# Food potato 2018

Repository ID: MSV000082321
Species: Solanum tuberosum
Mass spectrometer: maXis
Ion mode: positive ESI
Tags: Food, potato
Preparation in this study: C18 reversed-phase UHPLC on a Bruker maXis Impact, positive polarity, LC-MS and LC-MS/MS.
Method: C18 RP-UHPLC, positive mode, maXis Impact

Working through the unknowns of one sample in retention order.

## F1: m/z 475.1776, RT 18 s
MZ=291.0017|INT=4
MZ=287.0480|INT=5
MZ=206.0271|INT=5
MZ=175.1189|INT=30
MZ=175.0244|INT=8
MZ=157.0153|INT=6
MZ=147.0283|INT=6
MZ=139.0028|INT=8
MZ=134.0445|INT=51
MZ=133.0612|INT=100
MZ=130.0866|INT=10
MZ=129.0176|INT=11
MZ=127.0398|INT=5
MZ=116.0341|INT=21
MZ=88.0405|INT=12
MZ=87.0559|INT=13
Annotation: Fragments with one fitting formula: 116.0341 C4H6NO3+, 88.0405 C3H6NO2+, 87.0559 C3H7N2O+. No formula scored well. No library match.

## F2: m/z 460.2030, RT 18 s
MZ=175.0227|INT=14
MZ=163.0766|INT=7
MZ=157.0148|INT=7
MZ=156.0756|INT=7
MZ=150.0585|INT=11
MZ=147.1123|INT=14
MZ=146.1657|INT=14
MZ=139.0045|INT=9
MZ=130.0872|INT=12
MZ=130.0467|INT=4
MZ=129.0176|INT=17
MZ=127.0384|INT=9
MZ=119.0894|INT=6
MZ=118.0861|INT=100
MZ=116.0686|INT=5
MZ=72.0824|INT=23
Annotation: Fragments with one fitting formula: 146.1657 C7H20N3+, 130.0872 C6H12NO2+, 118.0861 C5H12NO2+. No formula scored well. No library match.

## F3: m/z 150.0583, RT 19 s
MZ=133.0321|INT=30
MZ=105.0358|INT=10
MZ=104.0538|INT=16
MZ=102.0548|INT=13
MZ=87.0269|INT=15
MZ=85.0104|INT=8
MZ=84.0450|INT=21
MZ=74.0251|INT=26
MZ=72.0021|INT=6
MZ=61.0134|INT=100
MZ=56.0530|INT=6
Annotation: Best structure, with high confidence: Methionine, CSCCC(N)C(=O)O (C5H11NO2S, [M+H]+).

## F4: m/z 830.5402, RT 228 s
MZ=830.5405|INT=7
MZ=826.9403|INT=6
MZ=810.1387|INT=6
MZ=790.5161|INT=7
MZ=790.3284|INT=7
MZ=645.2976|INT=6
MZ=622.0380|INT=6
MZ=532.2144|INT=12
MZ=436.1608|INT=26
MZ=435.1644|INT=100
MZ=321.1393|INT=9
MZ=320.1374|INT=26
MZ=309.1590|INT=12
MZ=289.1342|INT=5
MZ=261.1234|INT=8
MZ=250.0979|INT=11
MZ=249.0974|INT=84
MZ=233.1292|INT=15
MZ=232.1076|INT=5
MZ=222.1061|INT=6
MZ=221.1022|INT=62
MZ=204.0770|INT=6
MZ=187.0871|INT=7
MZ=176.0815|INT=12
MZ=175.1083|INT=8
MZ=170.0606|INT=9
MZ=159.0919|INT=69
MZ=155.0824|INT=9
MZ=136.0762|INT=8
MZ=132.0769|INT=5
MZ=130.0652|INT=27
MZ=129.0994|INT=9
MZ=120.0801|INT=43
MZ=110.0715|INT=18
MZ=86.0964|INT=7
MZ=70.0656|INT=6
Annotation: Fragments with one fitting formula: 130.0652 C9H8N+, 86.0964 C5H12N+, 70.0656 C4H8N+. Commonly read as 130.0652 (indole methylene), though other structures fit. No formula scored well. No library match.

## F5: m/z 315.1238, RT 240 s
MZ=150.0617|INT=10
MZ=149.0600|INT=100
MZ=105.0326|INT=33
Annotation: [M+H]+ of C18H18O5; probably Diethylene glycol dibenzoate, O=C(OCCOCCOC(=O)c1ccccc1)c1ccccc1 or a near isomer.
Candidates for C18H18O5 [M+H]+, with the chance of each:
Diethylene glycol dibenzoate, O=C(OCCOCCOC(=O)c1ccccc1)c1ccccc1: 0.42
none of these: 0.58
Peaks:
m/z 105.0326 C7H5O+
m/z 149.0600 C9H9O2+

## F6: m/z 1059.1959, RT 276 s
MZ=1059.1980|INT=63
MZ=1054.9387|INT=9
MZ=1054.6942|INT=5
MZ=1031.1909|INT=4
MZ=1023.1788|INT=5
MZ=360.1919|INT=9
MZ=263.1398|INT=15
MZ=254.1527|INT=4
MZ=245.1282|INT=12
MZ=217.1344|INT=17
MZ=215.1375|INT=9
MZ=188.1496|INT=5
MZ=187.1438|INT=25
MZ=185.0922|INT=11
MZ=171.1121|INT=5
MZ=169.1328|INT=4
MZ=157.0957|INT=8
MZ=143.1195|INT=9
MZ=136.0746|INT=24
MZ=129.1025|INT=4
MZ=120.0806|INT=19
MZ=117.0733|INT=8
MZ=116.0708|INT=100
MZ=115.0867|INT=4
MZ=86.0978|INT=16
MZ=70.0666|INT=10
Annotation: Fragments with one fitting formula: 120.0806 C8H10N+, 116.0708 C5H10NO2+. Commonly read as 120.0806 (phenylalanine immonium), though other structures fit. No formula scored well. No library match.

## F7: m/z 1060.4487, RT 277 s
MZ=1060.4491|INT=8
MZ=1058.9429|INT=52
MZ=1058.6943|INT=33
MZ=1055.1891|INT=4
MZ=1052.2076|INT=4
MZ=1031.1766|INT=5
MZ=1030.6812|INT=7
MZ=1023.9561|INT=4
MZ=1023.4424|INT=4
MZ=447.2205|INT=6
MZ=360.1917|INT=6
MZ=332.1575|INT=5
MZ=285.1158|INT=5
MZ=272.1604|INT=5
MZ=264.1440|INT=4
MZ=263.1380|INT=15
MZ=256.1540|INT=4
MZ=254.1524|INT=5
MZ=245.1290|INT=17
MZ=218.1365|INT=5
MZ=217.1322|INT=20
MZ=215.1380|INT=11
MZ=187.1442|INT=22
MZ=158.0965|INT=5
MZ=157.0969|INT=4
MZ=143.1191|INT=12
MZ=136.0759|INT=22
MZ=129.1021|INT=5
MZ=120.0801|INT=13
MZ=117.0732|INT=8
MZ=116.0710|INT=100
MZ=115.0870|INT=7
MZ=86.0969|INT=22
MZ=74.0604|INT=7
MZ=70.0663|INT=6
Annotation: Fragments with one fitting formula: 158.0965 C11H12N+, 116.0710 C5H10NO2+, 115.0870 C5H11N2O+, 86.0969 C5H12N+, 74.0604 C3H8NO+, 70.0663 C4H8N+. Commonly read as 86.0969 (leucine or isoleucine immonium), though other structures fit. No formula scored well. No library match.

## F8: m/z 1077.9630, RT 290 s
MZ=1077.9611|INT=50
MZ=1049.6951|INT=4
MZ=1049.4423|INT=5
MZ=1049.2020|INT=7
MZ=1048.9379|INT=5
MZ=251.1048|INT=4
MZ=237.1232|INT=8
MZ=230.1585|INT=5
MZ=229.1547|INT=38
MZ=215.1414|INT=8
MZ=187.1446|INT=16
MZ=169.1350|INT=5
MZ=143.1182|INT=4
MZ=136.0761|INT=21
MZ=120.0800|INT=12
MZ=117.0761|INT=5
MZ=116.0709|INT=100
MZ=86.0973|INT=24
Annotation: Fragments with one fitting formula: 116.0709 C5H10NO2+, 86.0973 C5H12N+. Commonly read as 86.0973 (leucine or isoleucine immonium), though other structures fit. No formula scored well. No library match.

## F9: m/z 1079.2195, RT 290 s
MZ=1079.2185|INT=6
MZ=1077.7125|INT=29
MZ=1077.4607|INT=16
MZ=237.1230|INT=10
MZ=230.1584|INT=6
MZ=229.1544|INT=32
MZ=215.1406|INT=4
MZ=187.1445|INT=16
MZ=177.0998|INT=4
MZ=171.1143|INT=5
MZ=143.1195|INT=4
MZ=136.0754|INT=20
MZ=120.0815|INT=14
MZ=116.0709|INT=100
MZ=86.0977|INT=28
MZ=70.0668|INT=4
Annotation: Fragments with one fitting formula: 116.0709 C5H10NO2+, 86.0977 C5H12N+. Commonly read as 86.0977 (leucine or isoleucine immonium), though other structures fit. No formula scored well. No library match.

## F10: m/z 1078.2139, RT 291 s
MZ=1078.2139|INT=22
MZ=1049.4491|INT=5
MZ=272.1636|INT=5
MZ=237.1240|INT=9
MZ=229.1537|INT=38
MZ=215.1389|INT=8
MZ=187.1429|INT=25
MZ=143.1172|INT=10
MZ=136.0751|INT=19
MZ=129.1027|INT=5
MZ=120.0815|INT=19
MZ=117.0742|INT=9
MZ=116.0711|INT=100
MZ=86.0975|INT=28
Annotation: Fragments with one fitting formula: 116.0711 C5H10NO2+, 86.0975 C5H12N+. Commonly read as 86.0975 (leucine or isoleucine immonium), though other structures fit. No formula scored well. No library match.

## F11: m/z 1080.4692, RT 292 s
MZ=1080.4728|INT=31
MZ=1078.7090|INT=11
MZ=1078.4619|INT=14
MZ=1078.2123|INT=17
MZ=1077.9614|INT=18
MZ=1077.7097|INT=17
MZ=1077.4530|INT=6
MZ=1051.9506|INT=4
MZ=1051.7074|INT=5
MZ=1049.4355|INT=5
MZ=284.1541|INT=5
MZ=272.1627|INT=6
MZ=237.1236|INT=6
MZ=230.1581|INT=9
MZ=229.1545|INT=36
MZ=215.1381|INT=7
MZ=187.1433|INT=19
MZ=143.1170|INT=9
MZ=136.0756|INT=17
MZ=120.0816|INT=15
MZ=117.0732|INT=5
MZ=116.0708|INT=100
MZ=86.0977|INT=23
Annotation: Fragments with one fitting formula: 116.0708 C5H10NO2+, 86.0977 C5H12N+. Commonly read as 86.0977 (leucine or isoleucine immonium), though other structures fit. No formula scored well. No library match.

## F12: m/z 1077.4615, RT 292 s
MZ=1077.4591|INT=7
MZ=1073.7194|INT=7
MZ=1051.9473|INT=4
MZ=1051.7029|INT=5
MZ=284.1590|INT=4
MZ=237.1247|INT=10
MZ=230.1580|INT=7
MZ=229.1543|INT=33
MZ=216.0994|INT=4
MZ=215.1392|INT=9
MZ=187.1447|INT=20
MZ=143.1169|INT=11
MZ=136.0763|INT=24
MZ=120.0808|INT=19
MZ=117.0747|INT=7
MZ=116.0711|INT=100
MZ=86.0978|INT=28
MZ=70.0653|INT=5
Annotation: Fragments with one fitting formula: 120.0808 C8H10N+, 116.0711 C5H10NO2+. Commonly read as 120.0808 (phenylalanine immonium), though other structures fit. No formula scored well. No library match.

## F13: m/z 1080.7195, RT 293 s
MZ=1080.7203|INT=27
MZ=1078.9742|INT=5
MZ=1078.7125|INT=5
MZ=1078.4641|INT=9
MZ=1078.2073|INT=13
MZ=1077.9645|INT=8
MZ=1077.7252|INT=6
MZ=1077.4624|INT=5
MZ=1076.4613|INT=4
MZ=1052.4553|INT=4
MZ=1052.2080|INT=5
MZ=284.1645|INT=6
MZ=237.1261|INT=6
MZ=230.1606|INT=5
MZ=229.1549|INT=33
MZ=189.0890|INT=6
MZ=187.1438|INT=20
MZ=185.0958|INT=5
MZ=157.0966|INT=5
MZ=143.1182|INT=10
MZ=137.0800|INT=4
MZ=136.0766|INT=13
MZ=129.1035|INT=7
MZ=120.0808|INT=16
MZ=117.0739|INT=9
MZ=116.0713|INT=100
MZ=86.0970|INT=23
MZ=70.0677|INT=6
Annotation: Fragments with one fitting formula: 120.0808 C8H10N+, 116.0713 C5H10NO2+, 86.0970 C5H12N+. Commonly read as 120.0808 (phenylalanine immonium), 86.0970 (leucine or isoleucine immonium), though other structures fit. No formula scored well. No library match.

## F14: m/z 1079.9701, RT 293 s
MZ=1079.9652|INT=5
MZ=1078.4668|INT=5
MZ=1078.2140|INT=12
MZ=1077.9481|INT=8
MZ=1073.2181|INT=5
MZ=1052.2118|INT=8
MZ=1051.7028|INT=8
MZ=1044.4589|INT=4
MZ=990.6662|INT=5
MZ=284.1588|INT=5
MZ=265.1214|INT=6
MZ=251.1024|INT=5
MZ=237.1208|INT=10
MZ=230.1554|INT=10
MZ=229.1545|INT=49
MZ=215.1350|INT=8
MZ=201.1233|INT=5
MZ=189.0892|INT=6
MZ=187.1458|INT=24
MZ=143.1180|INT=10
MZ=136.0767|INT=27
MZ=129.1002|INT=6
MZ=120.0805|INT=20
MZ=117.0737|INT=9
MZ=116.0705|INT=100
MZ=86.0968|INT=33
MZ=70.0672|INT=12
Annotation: Fragments with one fitting formula: 120.0805 C8H10N+, 116.0705 C5H10NO2+, 86.0968 C5H12N+. Commonly read as 120.0805 (phenylalanine immonium), 86.0968 (leucine or isoleucine immonium), though other structures fit. No formula scored well. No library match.

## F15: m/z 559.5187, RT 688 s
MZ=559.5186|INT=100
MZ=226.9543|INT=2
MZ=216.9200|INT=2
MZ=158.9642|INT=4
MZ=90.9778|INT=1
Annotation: Likely inorganic or metal-containing ion.

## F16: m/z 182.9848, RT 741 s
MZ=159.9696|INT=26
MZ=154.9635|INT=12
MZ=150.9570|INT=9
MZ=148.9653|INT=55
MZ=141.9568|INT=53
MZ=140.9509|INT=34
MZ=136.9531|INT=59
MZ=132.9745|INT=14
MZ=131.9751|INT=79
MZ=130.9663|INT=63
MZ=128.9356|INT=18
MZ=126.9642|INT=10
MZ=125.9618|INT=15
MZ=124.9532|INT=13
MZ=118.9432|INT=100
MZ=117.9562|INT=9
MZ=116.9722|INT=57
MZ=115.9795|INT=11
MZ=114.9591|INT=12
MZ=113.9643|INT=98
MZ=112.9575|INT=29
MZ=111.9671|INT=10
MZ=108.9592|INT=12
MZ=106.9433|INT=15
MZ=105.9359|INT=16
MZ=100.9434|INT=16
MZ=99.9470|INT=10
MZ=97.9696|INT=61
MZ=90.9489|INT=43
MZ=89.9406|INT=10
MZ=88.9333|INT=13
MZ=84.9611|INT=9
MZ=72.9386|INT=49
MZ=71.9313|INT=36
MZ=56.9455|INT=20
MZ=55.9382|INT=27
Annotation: Likely inorganic or metal-containing ion.
